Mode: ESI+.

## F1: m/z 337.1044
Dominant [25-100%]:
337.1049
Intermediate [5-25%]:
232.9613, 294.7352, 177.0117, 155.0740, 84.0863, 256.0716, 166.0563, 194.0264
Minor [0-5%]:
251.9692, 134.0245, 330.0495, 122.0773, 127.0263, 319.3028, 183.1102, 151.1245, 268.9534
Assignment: Tentative composition C18H18NaO5+. This ion alone may not settle the call. Retention time: 0.6 min.

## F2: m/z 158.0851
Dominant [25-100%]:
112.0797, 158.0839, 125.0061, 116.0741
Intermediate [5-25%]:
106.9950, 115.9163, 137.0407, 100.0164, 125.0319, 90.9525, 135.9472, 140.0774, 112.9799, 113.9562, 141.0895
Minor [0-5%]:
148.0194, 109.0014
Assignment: Losses from the precursor: C2H2O to 116.0741, CH2O2 to 112.0797. Retention time: 0.6 min.

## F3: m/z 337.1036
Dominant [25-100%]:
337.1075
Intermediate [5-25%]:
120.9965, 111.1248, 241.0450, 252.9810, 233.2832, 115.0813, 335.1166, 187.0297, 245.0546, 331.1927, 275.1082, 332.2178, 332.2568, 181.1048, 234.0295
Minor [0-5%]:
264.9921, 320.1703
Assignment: Tentative composition C18H18NaO5+. This ion alone may not settle the call. Retention time: 0.7 min.

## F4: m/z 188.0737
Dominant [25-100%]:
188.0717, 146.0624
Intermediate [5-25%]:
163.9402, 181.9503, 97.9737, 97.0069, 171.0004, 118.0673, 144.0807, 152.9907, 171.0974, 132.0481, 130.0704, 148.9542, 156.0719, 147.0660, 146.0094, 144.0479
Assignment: Losses from the precursor: C2H2O to 146.0624. Retention time: 0.9 min.

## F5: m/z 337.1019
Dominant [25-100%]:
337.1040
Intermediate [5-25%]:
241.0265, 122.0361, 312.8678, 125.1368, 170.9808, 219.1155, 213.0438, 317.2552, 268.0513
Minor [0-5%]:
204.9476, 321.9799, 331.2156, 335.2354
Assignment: Tentative composition C18H18NaO5+. This ion alone may not settle the call. Retention time: 1.2 min.

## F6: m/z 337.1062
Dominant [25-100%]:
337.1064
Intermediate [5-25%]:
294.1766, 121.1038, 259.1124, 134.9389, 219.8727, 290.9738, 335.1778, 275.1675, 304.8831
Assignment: Ion formula C18H18NaO5+; adduct and structure open. This ion alone may not settle the call. Retention time: 2.1 min.

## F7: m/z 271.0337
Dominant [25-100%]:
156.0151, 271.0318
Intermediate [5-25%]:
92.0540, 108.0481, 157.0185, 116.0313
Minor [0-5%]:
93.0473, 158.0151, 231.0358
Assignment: Best structure, with high confidence: sulfamethizole, Cc1nnc(NS(=O)(=O)c2ccc(N)cc2)s1 (C9H10N4O2S2, [M+H]+). Retention time: 2.2 min.

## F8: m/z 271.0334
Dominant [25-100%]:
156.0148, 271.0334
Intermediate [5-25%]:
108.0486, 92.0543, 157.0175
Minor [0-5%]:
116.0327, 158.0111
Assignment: Best structure, with high confidence: sulfamethizole, Cc1nnc(NS(=O)(=O)c2ccc(N)cc2)s1 (C9H10N4O2S2, [M+H]+). Retention time: 2.2 min.

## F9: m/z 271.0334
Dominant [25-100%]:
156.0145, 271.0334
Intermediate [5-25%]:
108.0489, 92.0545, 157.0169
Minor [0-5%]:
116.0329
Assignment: Best structure, with high confidence: sulfamethizole, Cc1nnc(NS(=O)(=O)c2ccc(N)cc2)s1 (C9H10N4O2S2, [M+H]+). Retention time: 2.2 min.

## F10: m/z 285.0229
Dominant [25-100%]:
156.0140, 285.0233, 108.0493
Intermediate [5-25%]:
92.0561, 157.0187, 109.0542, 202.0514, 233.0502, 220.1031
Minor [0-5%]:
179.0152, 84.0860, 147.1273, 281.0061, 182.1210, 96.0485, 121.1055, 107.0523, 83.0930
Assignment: Ion formula C10H10ClN4O2S+; adduct and structure open. This scan alone may not settle the call. Much of the strong signal is not assigned to this ion. Retention time: 2.5 min.

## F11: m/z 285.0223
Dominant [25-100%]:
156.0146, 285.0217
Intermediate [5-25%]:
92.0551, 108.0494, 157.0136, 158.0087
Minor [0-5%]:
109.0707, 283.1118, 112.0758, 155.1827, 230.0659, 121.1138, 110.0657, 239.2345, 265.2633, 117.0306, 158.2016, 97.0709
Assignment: Ion formula C10H10ClN4O2S+; adduct and structure open. This scan alone may not settle the call. Much of the strong signal is not assigned to this ion. Retention time: 2.5 min.

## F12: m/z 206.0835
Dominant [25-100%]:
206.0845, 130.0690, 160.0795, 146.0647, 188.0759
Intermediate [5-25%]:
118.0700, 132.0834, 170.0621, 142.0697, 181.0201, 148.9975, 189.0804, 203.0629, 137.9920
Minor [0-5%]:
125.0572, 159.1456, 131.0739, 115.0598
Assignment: Likely formula C8H15NO3S ([M+H]+, ion C8H16NO3S+). This scan alone may not settle the call. Confidence 0.71. Retention time: 2.6 min.
Assigned peaks: 130.0690 C6H12NS+ loss of C2H4O3; 132.0834 C6H14NS+ loss of C2H2O3; 142.0697 C7H12NS+ loss of CH2O2 + H2O; 146.0647 C6H12NOS+ loss of C2H4O2; 160.0795 C7H14NOS+ loss of CH2O2; 206.0845 precursor

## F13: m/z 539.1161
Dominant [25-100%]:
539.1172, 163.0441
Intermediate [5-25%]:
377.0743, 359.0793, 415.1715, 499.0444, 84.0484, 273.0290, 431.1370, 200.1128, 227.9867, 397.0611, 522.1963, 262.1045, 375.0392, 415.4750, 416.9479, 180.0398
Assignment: Ion formula C25H24NaO12+; adduct and structure open. This scan alone may not settle the call. Retention time: 2.9 min.

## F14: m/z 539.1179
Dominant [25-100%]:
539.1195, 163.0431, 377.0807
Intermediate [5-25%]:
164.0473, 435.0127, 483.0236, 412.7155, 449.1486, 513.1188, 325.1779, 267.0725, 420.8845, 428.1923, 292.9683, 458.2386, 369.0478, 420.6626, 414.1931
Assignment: Ion formula C25H24NaO12+; adduct and structure open. This scan alone may not settle the call. Retention time: 2.9 min.

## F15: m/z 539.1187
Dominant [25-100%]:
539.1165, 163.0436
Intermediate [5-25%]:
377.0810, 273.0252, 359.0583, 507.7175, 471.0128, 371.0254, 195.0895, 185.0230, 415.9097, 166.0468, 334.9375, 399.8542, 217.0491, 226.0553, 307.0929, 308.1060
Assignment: Tentative composition C25H24NaO12+. Retention time: 3.0 min.

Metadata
Source: Homo sapiens
Mass spectrometer: impact
Run details: time: day 12; clinical group: healthy; extract: ethanol-water (9:1); material: feces; method: C18 reverse phase, ESI positive, Maxis Impact HD
Study: Malawi Legume Study
Keywords: Stool, metabolomics
